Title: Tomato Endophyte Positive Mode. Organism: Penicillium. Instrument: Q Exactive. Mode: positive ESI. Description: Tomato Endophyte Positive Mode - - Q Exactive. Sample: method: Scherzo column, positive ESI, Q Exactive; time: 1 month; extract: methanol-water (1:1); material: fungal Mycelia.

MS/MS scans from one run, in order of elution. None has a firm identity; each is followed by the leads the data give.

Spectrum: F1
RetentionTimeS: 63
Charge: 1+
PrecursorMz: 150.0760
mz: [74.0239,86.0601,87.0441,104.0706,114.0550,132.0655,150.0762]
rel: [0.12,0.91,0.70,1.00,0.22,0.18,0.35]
annotation: ["C2H4NO2+ (C3H8O2 lost)","C4H8NO+ (CH2O2 + H2O lost)","C4H7O2+ (CH5NO2 lost)","C4H10NO2+ (CH2O2 lost)","C5H8NO2+ (2 H2O lost)","C5H10NO3+ (H2O lost)","precursor"]
ID: Tentatively NC(CC(O)CO)C(=O)O (C5H11NO4, [M+H]+). (p = 0.65).
Ranked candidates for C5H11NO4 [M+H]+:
- 65% NC(CC(O)CO)C(=O)O
- 6% 2-amino-4,4-dihydroxy-3-methylbutanoic acid, CC(C(O)O)C(N)C(=O)O
- 29% other

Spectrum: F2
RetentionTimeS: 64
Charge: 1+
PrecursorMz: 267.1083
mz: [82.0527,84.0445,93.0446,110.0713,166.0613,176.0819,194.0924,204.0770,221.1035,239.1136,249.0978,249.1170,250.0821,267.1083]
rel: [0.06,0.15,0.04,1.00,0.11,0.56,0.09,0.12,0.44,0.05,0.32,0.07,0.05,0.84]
annotation: [null,"C4H6NO+","C5H5N2+","C5H8N3+","C7H8N3O2+","C9H10N3O+ (C2H5NO3 lost)","C9H12N3O2+ (C2H3NO2 lost)","C10H10N3O2+ (CH5NO2 lost)","C10H13N4O2+ (CH2O2 lost)","C10H15N4O3+ (CO lost)","C11H13N4O3+ (H2O lost)",null,"C11H12N3O4+ (NH3 lost)","precursor"]
ID: Tentatively O=C1CCC(C(=O)NC(Cc2cnc[nH]2)C(=O)O)N1 or a related isomer (C11H14N4O4, [M+H]+). (p = 0.60).
Ranked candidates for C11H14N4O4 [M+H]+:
- 60% O=C1CCC(C(=O)NC(Cc2cnc[nH]2)C(=O)O)N1
- 40% other

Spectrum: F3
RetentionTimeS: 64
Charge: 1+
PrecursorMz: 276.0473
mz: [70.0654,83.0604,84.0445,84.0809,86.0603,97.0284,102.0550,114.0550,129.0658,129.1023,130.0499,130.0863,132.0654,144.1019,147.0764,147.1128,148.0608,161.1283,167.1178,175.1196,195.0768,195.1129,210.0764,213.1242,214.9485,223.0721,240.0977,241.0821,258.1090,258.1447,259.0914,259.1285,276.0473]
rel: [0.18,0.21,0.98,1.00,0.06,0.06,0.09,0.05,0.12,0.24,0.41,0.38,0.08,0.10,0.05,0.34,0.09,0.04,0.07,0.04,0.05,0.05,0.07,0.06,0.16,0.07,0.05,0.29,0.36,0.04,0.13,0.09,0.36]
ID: Low-mass fragments fit 148.0608 C5H10NO4+, 132.0654 C5H10NO3+, 130.0499 C5H8NO3+, 129.0658 C5H9N2O2+, 114.0550 C5H8NO2+, 102.0550 C4H8NO2+, 97.0284 C5H5O2+, 86.0603 C4H8NO+, 84.0445 C4H6NO+, 83.0604 C4H7N2+, 70.0654 C4H8N+. Commonly read as 84.0445 (glutamate or glutamine fragment), 70.0654 (proline immonium), though other structures fit. Ranked ion formulas (unconfirmed): C6H15NO9P+, score 0.14; C9H14N3O3S2+, score 0.12. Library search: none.

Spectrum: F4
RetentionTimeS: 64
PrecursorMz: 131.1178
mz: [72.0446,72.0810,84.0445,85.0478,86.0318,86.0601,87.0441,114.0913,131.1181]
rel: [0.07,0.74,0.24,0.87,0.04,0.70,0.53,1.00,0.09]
annotation: ["C3H6NO+ (C3H9N lost)","C4H10N+ (C2H5NO lost)",null,null,null,"C4H8NO+ (C2H7N lost)",null,"C6H12NO+ (NH3 lost)","precursor"]
ID: Tentatively N-acetylputrescine, CC(=O)NCCCCN (C6H14N2O, [M+H]+). (p = 0.50).
Ranked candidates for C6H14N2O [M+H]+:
- 50% N-acetylputrescine, CC(=O)NCCCCN
- 50% other

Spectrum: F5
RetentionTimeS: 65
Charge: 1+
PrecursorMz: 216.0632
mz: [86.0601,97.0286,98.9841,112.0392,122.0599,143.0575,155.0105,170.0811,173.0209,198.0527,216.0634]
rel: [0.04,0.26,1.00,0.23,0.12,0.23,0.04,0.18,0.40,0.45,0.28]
annotation: ["C4H8NO+","C5H5O2+","H4O4P+","C5H6NO2+",null,null,"C3H8O5P+ (C2H7NO lost)",null,"C3H10O6P+ (C2H5N lost)","C5H13NO5P+ (H2O lost)","precursor"]
ID: Likely glycerol-3-phosphoethanolamine, NCCOP(=O)(O)OCC(O)CO (C5H14NO6P, [M+H]+). Class: Glycerophospholipids. (p = 0.88).
Ranked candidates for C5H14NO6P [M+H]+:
- 88% glycerol-3-phosphoethanolamine, NCCOP(=O)(O)OCC(O)CO
- 12% other

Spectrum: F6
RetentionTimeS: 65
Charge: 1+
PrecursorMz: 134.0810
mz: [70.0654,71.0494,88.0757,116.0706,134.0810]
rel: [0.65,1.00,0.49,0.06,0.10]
annotation: ["C4H8N+ (CH2O2 + H2O lost)","C4H7O+ (CH5NO2 lost)","C4H10NO+ (CH2O2 lost)","C5H10NO2+ (H2O lost)","precursor"]
ID: Likely NC(CCCO)C(=O)O (C5H11NO3, [M+H]+). (p = 0.74).
Ranked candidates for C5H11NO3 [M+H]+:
- 74% NC(CCCO)C(=O)O
- 26% other

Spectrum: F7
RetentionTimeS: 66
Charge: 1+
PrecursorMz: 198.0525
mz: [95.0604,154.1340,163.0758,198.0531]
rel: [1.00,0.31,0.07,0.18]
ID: The ion is C5H13NO5P+. Another ion of the same compound would help confirm this. Much of the strong signal is not assigned to this ion.

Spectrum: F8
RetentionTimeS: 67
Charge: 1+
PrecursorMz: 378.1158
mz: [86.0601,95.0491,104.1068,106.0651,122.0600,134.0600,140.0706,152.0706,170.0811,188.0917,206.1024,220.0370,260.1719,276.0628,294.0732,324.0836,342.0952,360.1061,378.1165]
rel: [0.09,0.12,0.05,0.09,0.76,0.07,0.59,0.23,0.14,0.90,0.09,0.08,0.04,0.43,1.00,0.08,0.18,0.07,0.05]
annotation: ["C4H8NO+","C6H7O+","C5H14NO+","C7H8N+","C7H8NO+","C8H8NO+","C7H10NO2+","C8H10NO2+","C8H12NO3+","C8H14NO4+","C8H16NO5+",null,null,"C10H15NO6P+","C10H17NO7P+ (CH8O4 lost)","C11H19NO8P+ (3 H2O lost)","C11H21NO9P+ (2 H2O lost)","C11H23NO10P+ (H2O lost)","precursor"]
ID: Best ion formula, uncertain: C11H25NO11P+. (p = 0.66).
Ranked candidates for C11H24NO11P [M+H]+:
- 15% O=P(O)(OCCNC1C(O)OC(CO)C(O)C1O)OCC(O)CO (in silico)
- 85% other

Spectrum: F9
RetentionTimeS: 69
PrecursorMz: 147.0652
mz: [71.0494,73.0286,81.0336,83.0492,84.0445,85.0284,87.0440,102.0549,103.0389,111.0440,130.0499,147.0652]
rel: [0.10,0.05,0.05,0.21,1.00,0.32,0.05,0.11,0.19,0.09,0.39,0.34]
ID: The ion is C6H11O4+. Much of the strong signal is not assigned to this ion.

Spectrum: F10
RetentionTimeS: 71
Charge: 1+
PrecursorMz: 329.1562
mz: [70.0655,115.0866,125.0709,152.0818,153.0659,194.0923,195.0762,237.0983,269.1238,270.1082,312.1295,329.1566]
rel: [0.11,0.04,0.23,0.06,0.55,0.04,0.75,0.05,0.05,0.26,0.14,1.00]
annotation: ["C4H8N+","C5H11N2O+","C6H9N2O+","C7H10N3O+","C7H9N2O2+","C9H12N3O2+","C9H11N2O3+","C10H13N4O3+ (C2H8N2O2 lost)","C11H17N4O4+ (CH4N2O lost)","C11H16N3O5+ (CH5N3 lost)","C12H18N5O5+ (NH3 lost)","precursor"]
ID: Likely formula C12H20N6O5 ([M+H]+, ion C12H21N6O5+). (p = 0.76).
Ranked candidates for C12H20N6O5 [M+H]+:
- 14% NC(N)=NCCCC1NC(=O)C(CC(=O)NCC(=O)O)NC1=O (in silico)
- 86% other

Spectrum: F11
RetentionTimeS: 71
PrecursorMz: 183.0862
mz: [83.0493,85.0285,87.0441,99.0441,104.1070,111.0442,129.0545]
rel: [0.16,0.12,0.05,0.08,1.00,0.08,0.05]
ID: [M+H]+ of C6H14O6; probably Mannitol, OCC(O)C(O)C(O)C(O)CO or a near isomer. Much of the strong signal is not assigned to this ion.

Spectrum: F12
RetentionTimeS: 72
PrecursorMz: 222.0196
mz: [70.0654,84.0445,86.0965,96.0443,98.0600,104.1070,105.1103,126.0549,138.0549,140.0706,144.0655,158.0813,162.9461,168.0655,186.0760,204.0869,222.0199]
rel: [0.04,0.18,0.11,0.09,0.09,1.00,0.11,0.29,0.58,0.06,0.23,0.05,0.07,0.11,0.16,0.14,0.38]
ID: Best ion formula, uncertain: C5H13KNO4S+. This scan alone may not settle the call. Much of the strong signal is not assigned to this ion.

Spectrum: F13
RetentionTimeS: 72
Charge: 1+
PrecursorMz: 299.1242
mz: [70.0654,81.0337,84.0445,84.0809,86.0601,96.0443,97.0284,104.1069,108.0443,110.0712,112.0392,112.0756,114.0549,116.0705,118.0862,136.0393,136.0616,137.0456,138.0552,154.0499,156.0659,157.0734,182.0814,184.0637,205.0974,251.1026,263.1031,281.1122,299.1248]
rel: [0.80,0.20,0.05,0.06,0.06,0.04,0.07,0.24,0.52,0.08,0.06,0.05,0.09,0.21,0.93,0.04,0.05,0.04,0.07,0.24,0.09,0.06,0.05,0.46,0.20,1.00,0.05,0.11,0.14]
annotation: ["C4H8N+","C5H5O+","C4H6NO+","C5H10N+","C4H8NO+","C5H6NO+","C5H5O2+","C5H14NO+","C6H6NO+",null,"C5H6NO2+","C6H10NO+","C5H8NO2+","C5H10NO2+","C5H12NO2+","C7H6NO2+",null,null,"C7H8NO2+","C7H8NO3+","C7H10NO3+",null,"C9H12NO3+","C11H8N2O+•","C11H13N2O2+ (C2H6O4 lost)","C12H15N2O4+ (CH4O2 lost)","C13H15N2O4+ (2 H2O lost)","C13H17N2O5+ (H2O lost)","precursor"]
ID: Best ion formula, uncertain: C13H19N2O6+. (p = 0.54)

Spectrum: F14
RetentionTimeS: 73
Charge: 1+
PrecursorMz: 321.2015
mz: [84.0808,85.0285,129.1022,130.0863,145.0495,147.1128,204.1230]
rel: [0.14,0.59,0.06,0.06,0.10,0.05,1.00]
annotation: ["C5H10N+","C4H5O2+","C6H13N2O+","C6H12NO2+","C6H9O4+","C6H15N2O2+","C9H18NO4+"]
ID: Best ion formula, uncertain: C14H29N2O6+. (p = 0.67)

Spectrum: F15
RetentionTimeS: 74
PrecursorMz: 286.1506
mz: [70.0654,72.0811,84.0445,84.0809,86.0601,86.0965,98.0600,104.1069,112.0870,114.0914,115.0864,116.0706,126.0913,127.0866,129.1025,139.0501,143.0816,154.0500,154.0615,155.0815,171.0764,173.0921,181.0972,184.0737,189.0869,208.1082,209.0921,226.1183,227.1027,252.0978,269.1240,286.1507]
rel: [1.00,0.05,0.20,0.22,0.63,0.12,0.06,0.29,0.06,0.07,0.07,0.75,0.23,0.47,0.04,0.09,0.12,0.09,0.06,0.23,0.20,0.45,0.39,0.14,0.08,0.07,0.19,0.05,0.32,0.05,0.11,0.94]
annotation: ["C4H8N+","C4H10N+","C4H6NO+","C5H10N+","C4H8NO+","C5H12N+","C5H8NO+","C5H14NO+","C5H10N3+","C6H12NO+","C5H11N2O+","C5H10NO2+","C7H12NO+","C6H11N2O+","C6H13N2O+","C6H7N2O2+","C6H11N2O2+","C7H8NO3+","C6H8N3O2+","C7H11N2O2+","C7H11N2O3+","C7H13N2O3+","C9H13N2O2+",null,"C7H13N2O4+ (C4H7N3 lost)","C10H14N3O2+ (CH6N2O2 lost)","C10H13N2O3+ (CH7N3O lost)","C10H16N3O3+ (CH4N2O lost)","C10H15N2O4+ (CH5N3 lost)",null,"C11H17N4O4+ (NH3 lost)","precursor"]
ID: Likely formula C11H19N5O4 ([M+H]+, ion C11H20N5O4+). Class: Carboxylic acids and derivatives. (p = 0.83)
